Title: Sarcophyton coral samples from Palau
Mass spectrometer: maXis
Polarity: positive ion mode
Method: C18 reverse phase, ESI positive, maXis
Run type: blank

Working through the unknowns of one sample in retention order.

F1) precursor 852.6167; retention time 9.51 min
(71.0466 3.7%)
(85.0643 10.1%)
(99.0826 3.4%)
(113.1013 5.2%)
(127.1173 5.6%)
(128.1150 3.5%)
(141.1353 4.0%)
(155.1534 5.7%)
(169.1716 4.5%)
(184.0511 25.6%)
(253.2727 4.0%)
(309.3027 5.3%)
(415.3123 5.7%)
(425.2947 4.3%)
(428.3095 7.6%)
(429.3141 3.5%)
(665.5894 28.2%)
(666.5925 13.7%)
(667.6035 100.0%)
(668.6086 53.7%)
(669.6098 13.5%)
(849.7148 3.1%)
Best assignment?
Best ion formula, uncertain: C48H87NO9P+. (p = 0.52).
Assigned peaks: 85.0643 = C5H9O+; 184.0511 = C12H8O2+•; 667.6035 = C45H79O3+; 668.6086 = C41H83NO3P+

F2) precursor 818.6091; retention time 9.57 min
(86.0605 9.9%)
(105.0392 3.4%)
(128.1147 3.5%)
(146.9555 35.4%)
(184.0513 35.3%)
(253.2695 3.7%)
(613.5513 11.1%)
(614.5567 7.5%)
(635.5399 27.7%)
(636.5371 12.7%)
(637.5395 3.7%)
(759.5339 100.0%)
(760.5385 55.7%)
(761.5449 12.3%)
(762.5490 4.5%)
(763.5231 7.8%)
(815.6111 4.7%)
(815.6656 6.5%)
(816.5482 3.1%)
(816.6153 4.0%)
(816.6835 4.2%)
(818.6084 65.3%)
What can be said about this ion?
Mass differences fit C3H9N to 759.5339. By mass alone: 86.0605 C4H8NO+.

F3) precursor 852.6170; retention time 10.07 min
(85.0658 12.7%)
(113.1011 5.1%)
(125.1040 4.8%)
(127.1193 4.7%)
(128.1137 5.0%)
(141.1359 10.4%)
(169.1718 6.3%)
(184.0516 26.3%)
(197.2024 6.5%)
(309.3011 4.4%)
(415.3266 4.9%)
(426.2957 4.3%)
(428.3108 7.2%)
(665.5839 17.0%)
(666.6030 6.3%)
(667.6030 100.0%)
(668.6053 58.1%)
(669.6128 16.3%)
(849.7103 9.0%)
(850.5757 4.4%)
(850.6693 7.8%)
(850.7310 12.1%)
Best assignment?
Best ion formula, uncertain: C48H87NO9P+. (p = 0.52).
Assigned peaks: 665.5839 = C38H82O6P+; 666.6030 = C41H80NO5+; 667.6030 = C45H79O3+

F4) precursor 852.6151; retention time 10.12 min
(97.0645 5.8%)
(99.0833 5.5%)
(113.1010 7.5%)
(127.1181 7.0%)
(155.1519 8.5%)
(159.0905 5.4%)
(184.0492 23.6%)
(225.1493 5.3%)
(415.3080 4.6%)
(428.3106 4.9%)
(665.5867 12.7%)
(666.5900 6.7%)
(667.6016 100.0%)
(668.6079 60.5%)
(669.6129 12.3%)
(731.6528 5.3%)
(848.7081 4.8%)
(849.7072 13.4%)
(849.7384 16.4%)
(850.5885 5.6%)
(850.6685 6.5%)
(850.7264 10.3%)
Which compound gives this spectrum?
Best ion formula, uncertain: C48H87NO9P+. (p = 0.52).
Assigned peaks: 97.0645 = C6H9O+; 225.1493 = C13H21O3+; 667.6016 = C45H79O3+; 668.6079 = C45H80O3+•; 731.6528 = C47H87O5+

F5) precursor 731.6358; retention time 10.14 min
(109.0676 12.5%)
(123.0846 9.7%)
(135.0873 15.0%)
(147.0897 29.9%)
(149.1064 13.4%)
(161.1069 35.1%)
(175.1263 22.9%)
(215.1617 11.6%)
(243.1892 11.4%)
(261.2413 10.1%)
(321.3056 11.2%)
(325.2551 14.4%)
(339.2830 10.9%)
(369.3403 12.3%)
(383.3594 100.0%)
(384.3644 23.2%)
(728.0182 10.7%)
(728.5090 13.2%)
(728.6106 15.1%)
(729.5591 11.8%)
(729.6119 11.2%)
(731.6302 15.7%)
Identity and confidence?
By mass alone: 161.1069 C10H13N2+.

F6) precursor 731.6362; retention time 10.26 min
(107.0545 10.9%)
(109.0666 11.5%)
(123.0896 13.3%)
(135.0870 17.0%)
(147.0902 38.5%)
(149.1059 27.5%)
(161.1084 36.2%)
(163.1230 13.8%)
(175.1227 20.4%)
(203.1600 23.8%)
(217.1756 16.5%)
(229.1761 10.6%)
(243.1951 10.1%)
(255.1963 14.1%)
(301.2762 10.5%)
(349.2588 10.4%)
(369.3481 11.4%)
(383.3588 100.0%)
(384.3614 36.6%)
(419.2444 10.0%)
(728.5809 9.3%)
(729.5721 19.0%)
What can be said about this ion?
By mass alone: 163.1230 C10H15N2+.

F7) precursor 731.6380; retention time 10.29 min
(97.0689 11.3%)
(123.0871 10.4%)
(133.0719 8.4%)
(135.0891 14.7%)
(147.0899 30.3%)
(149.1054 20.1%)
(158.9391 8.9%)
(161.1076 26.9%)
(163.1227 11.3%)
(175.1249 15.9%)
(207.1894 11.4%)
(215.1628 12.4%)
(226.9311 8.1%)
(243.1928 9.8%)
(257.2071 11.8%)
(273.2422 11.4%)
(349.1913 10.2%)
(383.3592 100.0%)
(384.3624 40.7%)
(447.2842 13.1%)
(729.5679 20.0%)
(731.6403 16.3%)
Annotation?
By mass alone: 163.1227 C10H15N2+, 161.1076 C10H13N2+.

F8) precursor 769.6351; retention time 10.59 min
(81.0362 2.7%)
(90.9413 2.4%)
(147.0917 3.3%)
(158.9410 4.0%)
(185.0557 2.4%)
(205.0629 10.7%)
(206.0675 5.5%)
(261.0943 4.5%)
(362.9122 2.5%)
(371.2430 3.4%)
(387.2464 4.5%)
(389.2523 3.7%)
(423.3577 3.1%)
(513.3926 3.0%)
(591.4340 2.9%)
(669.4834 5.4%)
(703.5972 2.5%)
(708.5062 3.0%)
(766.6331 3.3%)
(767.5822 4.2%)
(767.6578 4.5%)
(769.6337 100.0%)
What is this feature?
By mass alone: 147.0917 C9H11N2+.

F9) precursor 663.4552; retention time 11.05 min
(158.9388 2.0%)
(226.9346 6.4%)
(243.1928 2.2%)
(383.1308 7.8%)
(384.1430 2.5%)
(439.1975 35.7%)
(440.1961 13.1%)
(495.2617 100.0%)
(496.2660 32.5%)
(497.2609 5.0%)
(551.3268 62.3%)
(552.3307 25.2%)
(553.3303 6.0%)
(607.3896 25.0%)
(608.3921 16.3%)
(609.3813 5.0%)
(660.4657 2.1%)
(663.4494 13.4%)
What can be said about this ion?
The ion is C42H64O4P+. This scan alone may not settle the call.

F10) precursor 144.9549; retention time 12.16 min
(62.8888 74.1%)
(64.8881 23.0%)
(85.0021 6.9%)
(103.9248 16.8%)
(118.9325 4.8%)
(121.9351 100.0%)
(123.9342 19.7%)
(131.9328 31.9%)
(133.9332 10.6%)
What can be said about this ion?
Likely inorganic or metal-containing ion. (p = 0.80)

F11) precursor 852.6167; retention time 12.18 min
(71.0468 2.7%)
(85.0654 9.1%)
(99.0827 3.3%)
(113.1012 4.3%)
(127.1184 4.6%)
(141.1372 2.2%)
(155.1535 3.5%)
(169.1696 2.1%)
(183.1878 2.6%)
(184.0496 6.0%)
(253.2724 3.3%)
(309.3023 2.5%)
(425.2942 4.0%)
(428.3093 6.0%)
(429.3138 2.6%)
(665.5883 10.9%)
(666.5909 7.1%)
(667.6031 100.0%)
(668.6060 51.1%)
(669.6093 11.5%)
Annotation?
Best ion formula, uncertain: C48H87NO9P+. (p = 0.52).
Assigned peaks: 85.0654 = C5H9O+; 665.5883 = C45H77O3+; 667.6031 = C45H79O3+

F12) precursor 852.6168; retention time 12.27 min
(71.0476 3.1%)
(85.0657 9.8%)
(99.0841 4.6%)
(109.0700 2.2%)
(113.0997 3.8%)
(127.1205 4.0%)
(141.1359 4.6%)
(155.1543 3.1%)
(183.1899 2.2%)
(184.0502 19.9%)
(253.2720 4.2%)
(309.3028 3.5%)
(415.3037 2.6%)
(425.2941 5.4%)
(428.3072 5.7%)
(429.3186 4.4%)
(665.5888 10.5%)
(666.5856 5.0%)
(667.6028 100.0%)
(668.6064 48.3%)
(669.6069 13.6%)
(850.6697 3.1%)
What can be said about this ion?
Best ion formula, uncertain: C48H87NO9P+. (p = 0.52).
Assigned peaks: 85.0657 = C5H9O+; 665.5888 = C45H77O3+; 667.6028 = C45H79O3+

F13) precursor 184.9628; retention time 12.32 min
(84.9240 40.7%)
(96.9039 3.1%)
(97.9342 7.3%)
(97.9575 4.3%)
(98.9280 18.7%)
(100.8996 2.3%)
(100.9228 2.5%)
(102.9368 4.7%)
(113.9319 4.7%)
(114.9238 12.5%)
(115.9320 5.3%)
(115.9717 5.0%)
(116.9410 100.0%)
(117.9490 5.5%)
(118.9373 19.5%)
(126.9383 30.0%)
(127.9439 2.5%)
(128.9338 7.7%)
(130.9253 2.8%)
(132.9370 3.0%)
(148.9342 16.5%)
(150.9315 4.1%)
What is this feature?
Likely inorganic or metal-containing ion. (p = 0.80)

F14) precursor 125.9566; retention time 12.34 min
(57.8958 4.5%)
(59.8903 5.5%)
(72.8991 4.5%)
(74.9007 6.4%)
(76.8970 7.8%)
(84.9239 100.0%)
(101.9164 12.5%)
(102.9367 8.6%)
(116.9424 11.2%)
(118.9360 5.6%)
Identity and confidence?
Likely inorganic or metal-containing ion. (p = 0.80)

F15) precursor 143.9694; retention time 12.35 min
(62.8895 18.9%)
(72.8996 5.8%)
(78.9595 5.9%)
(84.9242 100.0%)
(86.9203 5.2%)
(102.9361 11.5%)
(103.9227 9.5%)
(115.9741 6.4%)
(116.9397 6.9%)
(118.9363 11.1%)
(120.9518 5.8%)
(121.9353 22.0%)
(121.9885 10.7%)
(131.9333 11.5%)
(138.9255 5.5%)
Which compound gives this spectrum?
Likely inorganic or metal-containing ion. (p = 0.80)

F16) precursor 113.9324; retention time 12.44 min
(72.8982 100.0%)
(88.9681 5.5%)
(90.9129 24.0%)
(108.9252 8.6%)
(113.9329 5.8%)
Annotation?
Likely inorganic or metal-containing ion. (p = 0.80)
